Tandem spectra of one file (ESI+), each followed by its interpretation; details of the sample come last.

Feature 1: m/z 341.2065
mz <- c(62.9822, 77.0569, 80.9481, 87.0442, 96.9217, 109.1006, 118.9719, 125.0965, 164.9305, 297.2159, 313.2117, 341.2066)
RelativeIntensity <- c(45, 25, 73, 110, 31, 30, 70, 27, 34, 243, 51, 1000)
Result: Precursor loses CO to 313.2117, CO2 to 297.2159. Small ions: 125.0965 C8H13O+, 109.1006 C8H13+, 87.0442 C4H7O2+. tR 321 s.

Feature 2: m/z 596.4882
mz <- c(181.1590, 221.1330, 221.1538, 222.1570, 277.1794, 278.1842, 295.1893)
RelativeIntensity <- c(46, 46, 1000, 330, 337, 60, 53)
ann <- c("C12H21O+", "C17H17+", "C14H21O2+", NA, "C17H25O3+", NA, "C17H27O4+")
Result: Ion formula probably C35H66NO6+. Confidence 0.62. tR 370 s.
Possible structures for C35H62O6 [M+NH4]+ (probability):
  Neoannonin, CCCCCCCCCCC(O)C1CCC(C2CCC(C(O)CCCCCCCCCCC3=CC(C)OC3=O)O2)O1, p=0.06
  CCCCCCCCCCCCCCCCCCOC(=O)CC1OC2OC3(C)CCC4C(C)CCC(C1C)C24OO3, p=0.06
  Corossolone, CCCCCCCCCCCCC(O)C1CCC(C(O)CCCCC(=O)CCCCCCCC2=CC(C)OC2=O)O1, p=0.05
  rollidecin C, CCCCCCCCCCCCC(O)C1CCC(C2CCC(CCCCCCCC(O)CC3=CC(C)OC3=O)O2)O1, p=0.04
  CCC(CCC(C)C1CCC2C3CCC4CC(OC5OC(CO)C(O)C(O)C5O)CCC4(C)C3CCC12C)C(C)C, p=0.04
  not listed, p=0.75

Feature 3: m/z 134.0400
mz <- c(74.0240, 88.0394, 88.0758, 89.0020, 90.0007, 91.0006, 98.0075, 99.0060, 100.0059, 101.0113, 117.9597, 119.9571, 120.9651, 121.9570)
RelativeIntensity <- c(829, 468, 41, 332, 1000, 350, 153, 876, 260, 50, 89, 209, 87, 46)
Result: No annotation. tR 399 s.

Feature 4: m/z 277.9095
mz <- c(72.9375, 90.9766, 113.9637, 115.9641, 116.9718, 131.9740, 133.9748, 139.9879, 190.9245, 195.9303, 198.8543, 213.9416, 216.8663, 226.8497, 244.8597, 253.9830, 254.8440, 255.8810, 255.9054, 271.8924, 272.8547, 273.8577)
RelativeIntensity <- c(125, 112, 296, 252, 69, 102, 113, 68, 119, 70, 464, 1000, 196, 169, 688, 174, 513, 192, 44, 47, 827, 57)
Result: Reads as inorganic or metal-containing ion. Confidence 0.65. tR 493 s.

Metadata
Source given for the study: environmental samples
Acquired on: Q Exactive
Preparation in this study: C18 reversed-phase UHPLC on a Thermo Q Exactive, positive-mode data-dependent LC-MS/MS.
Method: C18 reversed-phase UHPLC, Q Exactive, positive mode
Data set: EMP 500 Metabolomics
Tags: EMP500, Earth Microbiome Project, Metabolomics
